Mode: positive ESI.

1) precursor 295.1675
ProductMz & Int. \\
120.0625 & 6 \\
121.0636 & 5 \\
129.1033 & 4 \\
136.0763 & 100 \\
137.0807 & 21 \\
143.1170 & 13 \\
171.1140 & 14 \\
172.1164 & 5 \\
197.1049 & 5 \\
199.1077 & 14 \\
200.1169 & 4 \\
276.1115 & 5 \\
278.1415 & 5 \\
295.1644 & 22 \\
Best ion formula, uncertain: C15H23N2O4+. Likely class: Carboxylic acids and derivatives. Confidence 0.56. tR 1.9 min.
Possible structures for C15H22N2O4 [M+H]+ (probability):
  H-Tyr-Leu-OH, CC(C)CC(NC(=O)C(N)Cc1ccc(O)cc1)C(=O)O (16%)
  not listed (84%)
Peaks:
  121.0636: C8H9O+ (C7H14N2O3 lost)
  129.1033: C6H13N2O+ (C9H10O3 lost)
  136.0763: C8H10NO+ (C7H13NO3 lost)
  143.1170: C7H15N2O+ (C8H8O3 lost)
  171.1140: C8H15N2O2+ (C7H8O2 lost)
  199.1077: C9H15N2O3+ (C6H8O lost)
  295.1644: C15H23N2O4+ precursor

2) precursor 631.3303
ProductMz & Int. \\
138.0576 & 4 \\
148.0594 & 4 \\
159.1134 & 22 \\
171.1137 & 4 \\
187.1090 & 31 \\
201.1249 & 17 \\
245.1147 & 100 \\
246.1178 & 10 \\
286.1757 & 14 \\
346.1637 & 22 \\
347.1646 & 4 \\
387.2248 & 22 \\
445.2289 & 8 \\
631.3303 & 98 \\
C27H47N6O11+; most likely C27H46N6O11 as [M+H]+. No structure assigned. Likely class: Polypeptides. Confidence 0.84. tR 1.9 min.
Peaks:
  159.1134: C7H15N2O2+
  187.1090: C8H15N2O3+
  201.1249: C9H17N2O3+
  286.1757: C13H24N3O4+
  631.3303: C27H47N6O11+ precursor

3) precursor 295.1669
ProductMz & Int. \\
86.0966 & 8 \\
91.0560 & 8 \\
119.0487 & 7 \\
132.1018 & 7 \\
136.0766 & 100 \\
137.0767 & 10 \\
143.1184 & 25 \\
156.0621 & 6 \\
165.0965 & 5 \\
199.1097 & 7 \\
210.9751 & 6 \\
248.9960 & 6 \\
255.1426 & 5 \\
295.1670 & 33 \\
[M+H]+ of C15H22N2O4; a weak lead is H-Tyr-Leu-OH, CC(C)CC(NC(=O)C(N)Cc1ccc(O)cc1)C(=O)O or something close to it. Likely class: Carboxylic acids and derivatives. Confidence 0.61. tR 1.9 min.
Possible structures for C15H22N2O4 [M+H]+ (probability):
  H-Tyr-Leu-OH, CC(C)CC(NC(=O)C(N)Cc1ccc(O)cc1)C(=O)O (13%)
  H-Tyr-Ile-OH, CCC(C)C(NC(=O)C(N)Cc1ccc(O)cc1)C(=O)O (5%)
  CCCCC(NC(=O)C(N)Cc1ccc(O)cc1)C(=O)O (3%)
  not listed (79%)
Peaks:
  86.0966: C5H12N+
  119.0487: C8H7O+ (C7H16N2O3 lost)
  132.1018: C6H14NO2+ (C9H9NO2 lost)
  136.0766: C8H10NO+ (C7H13NO3 lost)
  143.1184: C7H15N2O+ (C8H8O3 lost)
  295.1670: C15H23N2O4+ precursor

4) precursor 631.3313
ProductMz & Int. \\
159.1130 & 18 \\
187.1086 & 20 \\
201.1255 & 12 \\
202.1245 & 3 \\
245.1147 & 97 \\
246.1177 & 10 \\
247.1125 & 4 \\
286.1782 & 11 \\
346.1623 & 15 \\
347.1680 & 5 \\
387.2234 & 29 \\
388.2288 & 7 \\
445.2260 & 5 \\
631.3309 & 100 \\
C27H47N6O11+; most likely C27H46N6O11 as [M+H]+. No structure assigned. Likely class: Polypeptides. Confidence 0.84. tR 2.0 min.
Peaks:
  159.1130: C7H15N2O2+
  187.1086: C8H15N2O3+
  346.1623: C14H24N3O7+
  631.3309: C27H47N6O11+ precursor

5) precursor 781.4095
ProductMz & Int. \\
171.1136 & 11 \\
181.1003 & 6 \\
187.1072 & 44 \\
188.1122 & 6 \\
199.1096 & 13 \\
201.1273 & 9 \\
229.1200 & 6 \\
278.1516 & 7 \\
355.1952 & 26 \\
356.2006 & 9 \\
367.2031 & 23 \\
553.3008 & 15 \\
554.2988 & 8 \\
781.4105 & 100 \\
Best ion formula, uncertain: C35H57N8O12+. Confidence 0.59. tR 2.0 min.
Peaks:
  171.1136: C8H15N2O2+
  181.1003: C14H13+
  187.1072: C8H15N2O3+
  201.1273: C14H17O+
  781.4105: C35H57N8O12+ precursor

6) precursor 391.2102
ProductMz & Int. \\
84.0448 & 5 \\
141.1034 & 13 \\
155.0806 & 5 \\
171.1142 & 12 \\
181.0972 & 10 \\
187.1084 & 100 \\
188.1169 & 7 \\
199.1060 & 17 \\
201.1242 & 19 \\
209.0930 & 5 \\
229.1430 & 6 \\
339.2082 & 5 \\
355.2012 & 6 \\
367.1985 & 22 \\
Small ions: 141.1034 C7H13N2O+, 84.0448 C4H6NO+. tR 2.0 min.

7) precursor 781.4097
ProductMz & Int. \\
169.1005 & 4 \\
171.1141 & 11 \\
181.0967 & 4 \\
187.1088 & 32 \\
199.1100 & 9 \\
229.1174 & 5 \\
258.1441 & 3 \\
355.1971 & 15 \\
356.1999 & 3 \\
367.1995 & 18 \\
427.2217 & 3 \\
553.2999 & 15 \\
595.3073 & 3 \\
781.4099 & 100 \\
Best ion formula, uncertain: C35H57N8O12+. Confidence 0.59. tR 2.0 min.
Peaks:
  169.1005: C13H13+
  171.1141: C8H15N2O2+
  181.0967: C9H13N2O2+
  187.1088: C8H15N2O3+
  258.1441: C11H20N3O4+
  781.4099: C35H57N8O12+ precursor

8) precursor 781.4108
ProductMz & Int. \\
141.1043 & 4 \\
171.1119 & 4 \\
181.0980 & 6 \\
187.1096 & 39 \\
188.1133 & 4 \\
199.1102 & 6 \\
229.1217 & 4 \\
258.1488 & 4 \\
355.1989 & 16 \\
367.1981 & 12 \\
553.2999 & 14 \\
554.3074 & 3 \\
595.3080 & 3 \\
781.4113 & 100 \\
Best ion formula, uncertain: C35H57N8O12+. Confidence 0.59. tR 2.0 min.
Peaks:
  171.1119: C8H15N2O2+
  181.0980: C9H13N2O2+
  229.1217: C15H17O2+
  258.1488: C16H20NO2+
  781.4113: C35H57N8O12+ precursor

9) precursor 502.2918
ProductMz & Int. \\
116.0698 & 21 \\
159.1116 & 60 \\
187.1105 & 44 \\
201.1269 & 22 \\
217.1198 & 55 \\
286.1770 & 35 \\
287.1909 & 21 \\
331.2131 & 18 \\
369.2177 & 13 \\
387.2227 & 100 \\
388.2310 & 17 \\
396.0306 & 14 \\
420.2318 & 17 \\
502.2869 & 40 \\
Best ion formula, uncertain: C22H40N5O8+. A better scan would help confirm this. Confidence 0.63. tR 2.0 min.
Possible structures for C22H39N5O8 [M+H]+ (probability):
  CC(C)C(NC(=O)C(N)CO)C(=O)NC(C(=O)NC(C(=O)N1CCCC1C(=O)O)C(C)O)C(C)C (18%)
  not listed (82%)
Peaks:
  116.0698: C5H10NO2+
  201.1269: C14H17O+
  217.1198: C9H17N2O4+
  286.1770: C13H24N3O4+
  331.2131: C17H31O6+ (C5H9N5O2 lost)
  387.2227: C17H31N4O6+ (C5H9NO2 lost)
  388.2310: C19H34NO7+ (C3H6N4O lost)
  420.2318: C18H34N3O8+ (C4H6N2 lost)
  502.2869: C22H40N5O8+ precursor

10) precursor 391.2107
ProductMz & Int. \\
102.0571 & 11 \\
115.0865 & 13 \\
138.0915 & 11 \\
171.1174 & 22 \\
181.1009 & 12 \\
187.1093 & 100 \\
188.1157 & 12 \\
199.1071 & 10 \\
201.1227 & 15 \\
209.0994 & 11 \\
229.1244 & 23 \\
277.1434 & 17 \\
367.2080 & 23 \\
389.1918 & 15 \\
Small ions: 171.1174 C13H15+, 115.0865 C5H11N2O+. tR 2.1 min.

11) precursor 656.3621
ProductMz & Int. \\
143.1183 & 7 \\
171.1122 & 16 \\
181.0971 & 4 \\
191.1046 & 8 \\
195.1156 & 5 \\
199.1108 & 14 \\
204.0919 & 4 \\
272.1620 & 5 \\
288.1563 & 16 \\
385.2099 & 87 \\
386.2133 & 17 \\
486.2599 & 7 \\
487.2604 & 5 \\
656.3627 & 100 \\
C29H50N7O10+; most likely C29H49N7O10 as [M+H]+. No structure assigned. Likely class: Polypeptides. A better scan would help confirm this. Confidence 0.89. tR 2.1 min.
Possible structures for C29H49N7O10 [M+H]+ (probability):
  CC(N)C(=O)NC(C(=O)NC(C(=O)N1CCCC1C(=O)N1CCCC1C(=O)NC(C(=O)NC(C)C(=O)O)C(C)O)C(C)O)C(C)C (in silico) (12%)
  not listed (88%)
Peaks:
  143.1183: C7H15N2O+
  171.1122: C8H15N2O2+
  181.0971: C9H13N2O2+
  191.1046: C8H11N6+
  195.1156: C15H15+
  656.3627: C29H50N7O10+ precursor

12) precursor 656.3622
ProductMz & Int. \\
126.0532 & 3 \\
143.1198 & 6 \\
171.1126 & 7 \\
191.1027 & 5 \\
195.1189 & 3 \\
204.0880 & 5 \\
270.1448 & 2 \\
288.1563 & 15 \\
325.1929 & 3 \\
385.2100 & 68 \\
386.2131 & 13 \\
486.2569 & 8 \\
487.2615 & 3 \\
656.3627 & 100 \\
C29H50N7O10+; most likely C29H49N7O10 as [M+H]+. No structure assigned. Likely class: Polypeptides. Confidence 0.88. tR 2.1 min.
Possible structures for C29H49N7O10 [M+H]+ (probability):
  CC(N)C(=O)NC(C(=O)NC(C(=O)N1CCCC1C(=O)N1CCCC1C(=O)NC(C(=O)NC(C)C(=O)O)C(C)O)C(C)O)C(C)C (in silico) (15%)
  not listed (85%)
Peaks:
  171.1126: C8H15N2O2+
  656.3627: C29H50N7O10+ precursor

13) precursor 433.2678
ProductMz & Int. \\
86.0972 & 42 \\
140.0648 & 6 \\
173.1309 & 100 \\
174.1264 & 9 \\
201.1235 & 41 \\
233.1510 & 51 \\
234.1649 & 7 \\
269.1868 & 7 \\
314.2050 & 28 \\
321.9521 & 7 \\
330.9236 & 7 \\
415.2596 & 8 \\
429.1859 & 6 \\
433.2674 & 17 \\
C19H37N4O7+; most likely C19H36N4O7 as [M+H]+. No structure assigned. A better scan would help confirm this. Confidence 0.83. tR 2.1 min.
Peaks:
  86.0972: C5H12N+
  174.1264: C12H16N+
  201.1235: C9H17N2O3+
  233.1510: C10H21N2O4+
  269.1868: C14H25N2O3+ (C5H12N2O4 lost)
  433.2674: C19H37N4O7+ precursor

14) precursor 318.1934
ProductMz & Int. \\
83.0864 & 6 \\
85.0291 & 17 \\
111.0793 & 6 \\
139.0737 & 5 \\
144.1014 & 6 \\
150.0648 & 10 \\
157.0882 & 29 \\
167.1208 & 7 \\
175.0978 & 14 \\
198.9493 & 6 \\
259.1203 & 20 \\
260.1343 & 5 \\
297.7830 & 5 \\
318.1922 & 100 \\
Best ion formula, uncertain: C15H28NO6+. tR 2.1 min.

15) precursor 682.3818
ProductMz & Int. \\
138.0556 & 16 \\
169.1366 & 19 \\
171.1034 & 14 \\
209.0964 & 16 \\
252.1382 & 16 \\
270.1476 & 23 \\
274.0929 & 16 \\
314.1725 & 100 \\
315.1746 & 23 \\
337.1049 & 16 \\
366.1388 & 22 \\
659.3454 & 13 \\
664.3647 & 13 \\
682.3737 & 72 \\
Formula candidates: C35H56NO12+ (score 0.14, explains 86%). tR 2.1 min.

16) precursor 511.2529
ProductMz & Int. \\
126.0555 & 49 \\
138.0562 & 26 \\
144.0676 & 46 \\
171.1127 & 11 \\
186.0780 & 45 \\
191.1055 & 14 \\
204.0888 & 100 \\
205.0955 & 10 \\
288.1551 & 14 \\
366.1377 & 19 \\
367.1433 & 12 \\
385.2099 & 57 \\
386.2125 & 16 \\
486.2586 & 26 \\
Small ions: 138.0562 C7H8NO2+. tR 2.2 min.

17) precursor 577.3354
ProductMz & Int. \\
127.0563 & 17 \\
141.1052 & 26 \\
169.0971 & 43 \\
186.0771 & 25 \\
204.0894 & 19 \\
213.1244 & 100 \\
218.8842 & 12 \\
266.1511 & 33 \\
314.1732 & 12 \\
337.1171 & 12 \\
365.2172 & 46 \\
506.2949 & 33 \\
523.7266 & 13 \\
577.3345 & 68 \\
C28H45N6O7+; most likely C28H44N6O7 as [M+H]+. No structure assigned. Likely class: Polypeptides. A better scan would help confirm this. Confidence 0.89. tR 2.2 min.
Possible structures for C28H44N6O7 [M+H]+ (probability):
  CC(N)C(=O)N1CCCC1C(=O)N1CCCC1C(=O)NC(C(=O)N1CCCC1C(=O)N1CCCC1C(=O)O)C(C)C (in silico) (15%)
  not listed (85%)
Peaks:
  169.0971: C8H13N2O2+
  213.1244: C10H17N2O3+
  266.1511: C13H20N3O3+
  337.1171: C14H17N4O6+
  506.2949: C25H40N5O6+ (C3H5NO lost)
  577.3345: C28H45N6O7+ precursor

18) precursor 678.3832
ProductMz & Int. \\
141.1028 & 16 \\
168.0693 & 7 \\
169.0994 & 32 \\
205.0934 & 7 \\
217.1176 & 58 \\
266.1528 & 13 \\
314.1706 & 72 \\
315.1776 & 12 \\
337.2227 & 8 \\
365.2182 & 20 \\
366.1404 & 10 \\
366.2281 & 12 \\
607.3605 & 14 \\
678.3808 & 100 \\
C32H52N7O9+; most likely C32H51N7O9 as [M+H]+. No structure assigned. Likely class: Polypeptides. A better scan would help confirm this. Confidence 0.92. tR 2.2 min.
Possible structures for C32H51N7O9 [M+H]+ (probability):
  CC(N)C(=O)N1CCCC1C(=O)N1CCCC1C(=O)NC(C(=O)N1CCCC1C(=O)N1CCCC1C(=O)NC(C(=O)O)C(C)O)C(C)C (in silico) (18%)
  not listed (82%)
Peaks:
  141.1028: C7H13N2O+
  205.0934: C6H13N4O4+
  217.1176: C9H17N2O4+
  366.1404: C15H20N5O6+
  678.3808: C32H52N7O9+ precursor

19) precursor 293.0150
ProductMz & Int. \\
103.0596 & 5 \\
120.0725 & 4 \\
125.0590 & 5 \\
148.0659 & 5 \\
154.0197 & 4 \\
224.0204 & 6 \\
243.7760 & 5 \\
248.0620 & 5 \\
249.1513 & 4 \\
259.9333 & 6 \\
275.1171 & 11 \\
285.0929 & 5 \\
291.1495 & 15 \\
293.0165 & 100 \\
Best ion formula, uncertain: C9H10N4NaO2S2+. A better scan would help confirm this. tR 2.2 min.

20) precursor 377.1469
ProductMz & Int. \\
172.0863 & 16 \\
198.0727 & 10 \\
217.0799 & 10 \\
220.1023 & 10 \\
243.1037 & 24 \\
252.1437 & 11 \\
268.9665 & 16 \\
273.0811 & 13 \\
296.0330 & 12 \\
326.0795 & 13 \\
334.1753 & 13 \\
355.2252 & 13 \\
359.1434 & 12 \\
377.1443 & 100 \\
The ion is C17H21N4O6+. A better scan would help confirm this. tR 2.3 min.

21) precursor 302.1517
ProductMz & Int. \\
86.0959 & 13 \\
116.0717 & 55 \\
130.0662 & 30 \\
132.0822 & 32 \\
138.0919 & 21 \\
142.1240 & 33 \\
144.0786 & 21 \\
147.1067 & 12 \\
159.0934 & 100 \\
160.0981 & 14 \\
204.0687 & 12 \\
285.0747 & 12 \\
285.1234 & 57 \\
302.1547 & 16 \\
Best ion formula, uncertain: C16H20N3O3+. Likely class: Carboxylic acids and derivatives. Confidence 0.79. tR 2.3 min.
Peaks:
  86.0959: C5H12N+
  116.0717: C5H10NO2+ (C11H10N2O lost)
  130.0662: C9H8N+ (C7H12N2O3 lost)
  138.0919: C8H12NO+ (C8H8N2O2 lost)
  142.1240: C8H16NO+ (C8H4N2O2 lost)
  285.1234: C16H17N2O3+ (NH3 lost)

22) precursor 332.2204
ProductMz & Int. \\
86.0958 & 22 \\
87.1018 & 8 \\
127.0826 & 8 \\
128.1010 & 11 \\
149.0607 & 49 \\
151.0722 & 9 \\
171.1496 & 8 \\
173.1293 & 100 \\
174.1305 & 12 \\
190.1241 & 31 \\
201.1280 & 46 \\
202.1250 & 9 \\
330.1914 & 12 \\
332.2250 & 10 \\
Best ion formula, uncertain: C15H30N3O5+. A better scan would help confirm this. Confidence 0.72. tR 2.4 min.
Possible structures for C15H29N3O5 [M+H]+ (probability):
  Ser-Leu-Leu, CC(C)CC(NC(=O)C(CC(C)C)NC(=O)C(N)CO)C(=O)O (9%)
  Ser-Ile-Leu, CCC(C)C(NC(=O)C(N)CO)C(=O)NC(CC(C)C)C(=O)O (3%)
  Ser-Leu-Ile, CCC(C)C(NC(=O)C(CC(C)C)NC(=O)C(N)CO)C(=O)O (3%)
  not listed (85%)
Peaks:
  86.0958: C5H12N+
  149.0607: C9H9O2+ (C6H21N3O3 lost)
  151.0722: C4H11N2O4+ (C11H19NO lost)
  171.1496: C9H19N2O+ (C6H11NO4 lost)
  173.1293: C8H17N2O2+ (C7H13NO3 lost)
  190.1241: C12H16NO+ (C3H14N2O4 lost)
  201.1280: C14H17O+ (CH13N3O4 lost)

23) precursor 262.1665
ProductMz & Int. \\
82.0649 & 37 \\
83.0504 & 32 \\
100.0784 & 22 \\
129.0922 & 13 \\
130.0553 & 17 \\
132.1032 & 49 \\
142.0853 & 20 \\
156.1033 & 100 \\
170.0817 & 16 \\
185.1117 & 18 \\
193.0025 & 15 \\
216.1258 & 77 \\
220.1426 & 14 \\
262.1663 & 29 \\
C12H24NO5+; most likely C12H23NO5 as [M+H]+. No structure assigned. A better scan would help confirm this. Confidence 0.71. tR 2.4 min.
Peaks:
  82.0649: C5H8N+ (C7H16O5 lost)
  83.0504: C5H7O+ (C7H17NO4 lost)
  129.0922: C7H13O2+ (C5H11NO3 lost)
  132.1032: C6H14NO2+ (C6H10O3 lost)
  142.0853: C7H12NO2+ (C5H12O3 lost)
  156.1033: C8H14NO2+ (C4H10O3 lost)
  262.1663: C12H24NO5+ precursor

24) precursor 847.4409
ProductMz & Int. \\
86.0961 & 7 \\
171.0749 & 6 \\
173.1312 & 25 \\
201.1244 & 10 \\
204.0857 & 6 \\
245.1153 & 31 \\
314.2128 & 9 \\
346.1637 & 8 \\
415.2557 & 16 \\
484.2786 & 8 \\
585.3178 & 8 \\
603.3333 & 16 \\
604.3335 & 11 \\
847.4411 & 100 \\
Small ions: 86.0961 C5H12N+. Possible markers: 86.0961 (leucine or isoleucine immonium). tR 2.5 min.

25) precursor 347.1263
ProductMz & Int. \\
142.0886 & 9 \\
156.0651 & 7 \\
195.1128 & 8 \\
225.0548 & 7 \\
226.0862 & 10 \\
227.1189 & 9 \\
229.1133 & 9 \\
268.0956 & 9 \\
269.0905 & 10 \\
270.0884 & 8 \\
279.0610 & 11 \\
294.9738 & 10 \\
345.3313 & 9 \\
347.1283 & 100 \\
Best ion formula, uncertain: C20H20NaO4+. Another ion of the same compound would help confirm this. tR 2.5 min.

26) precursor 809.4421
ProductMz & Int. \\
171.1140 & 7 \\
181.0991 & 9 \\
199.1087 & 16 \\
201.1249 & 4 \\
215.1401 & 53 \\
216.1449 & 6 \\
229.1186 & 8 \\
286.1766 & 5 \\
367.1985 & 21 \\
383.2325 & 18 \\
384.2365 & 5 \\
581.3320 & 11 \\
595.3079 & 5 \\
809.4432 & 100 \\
Best ion formula, uncertain: C37H61N8O12+. Confidence 0.56. tR 2.5 min.
Peaks:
  171.1140: C8H15N2O2+
  199.1087: C9H15N2O3+
  201.1249: C9H17N2O3+
  215.1401: C10H19N2O3+
  809.4432: C37H61N8O12+ precursor

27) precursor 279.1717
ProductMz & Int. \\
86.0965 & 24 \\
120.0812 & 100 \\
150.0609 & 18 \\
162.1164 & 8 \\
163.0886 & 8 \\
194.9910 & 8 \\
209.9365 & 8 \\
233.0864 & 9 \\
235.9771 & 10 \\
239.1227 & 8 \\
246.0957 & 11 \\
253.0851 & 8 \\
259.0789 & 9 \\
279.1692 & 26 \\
C15H23N2O3+; most likely C15H22N2O3 as [M+H]+. No structure assigned. Likely class: Carboxylic acids and derivatives. Confidence 0.81. tR 2.5 min.
Peaks:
  86.0965: C5H12N+ (C10H11NO3 lost)
  120.0812: C8H10N+ (C7H13NO3 lost)
  279.1692: C15H23N2O3+ precursor

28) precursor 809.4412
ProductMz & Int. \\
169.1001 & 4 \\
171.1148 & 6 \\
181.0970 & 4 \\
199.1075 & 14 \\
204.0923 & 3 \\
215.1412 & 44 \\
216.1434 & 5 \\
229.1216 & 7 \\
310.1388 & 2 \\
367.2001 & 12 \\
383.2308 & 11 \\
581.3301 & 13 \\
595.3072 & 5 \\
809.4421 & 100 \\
Best ion formula, uncertain: C37H61N8O12+. Confidence 0.56. tR 2.6 min.
Peaks:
  169.1001: C13H13+
  181.0970: C9H13N2O2+
  199.1075: C9H15N2O3+
  809.4421: C37H61N8O12+ precursor

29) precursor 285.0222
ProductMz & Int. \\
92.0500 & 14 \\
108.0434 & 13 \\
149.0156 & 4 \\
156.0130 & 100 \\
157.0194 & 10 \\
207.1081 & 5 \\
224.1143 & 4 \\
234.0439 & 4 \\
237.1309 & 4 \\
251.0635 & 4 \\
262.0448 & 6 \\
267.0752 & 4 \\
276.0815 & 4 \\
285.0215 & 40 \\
Likely Sulfachloropyridazine, Nc1ccc(S(=O)(=O)Nc2ccc(Cl)nn2)cc1 (C10H9ClN4O2S, [M+H]+). tR 2.6 min.

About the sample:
Sample origin: Homo sapiens
Instrument: impact
Preparation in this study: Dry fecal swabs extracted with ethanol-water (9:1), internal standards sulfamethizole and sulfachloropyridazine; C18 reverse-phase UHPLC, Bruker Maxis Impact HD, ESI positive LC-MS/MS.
Extract: ethanol-water (9:1)
Clinical group: healthy
Material: feces
Time: day 2
Method: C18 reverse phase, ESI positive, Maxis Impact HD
Project: Malawi Legume Study
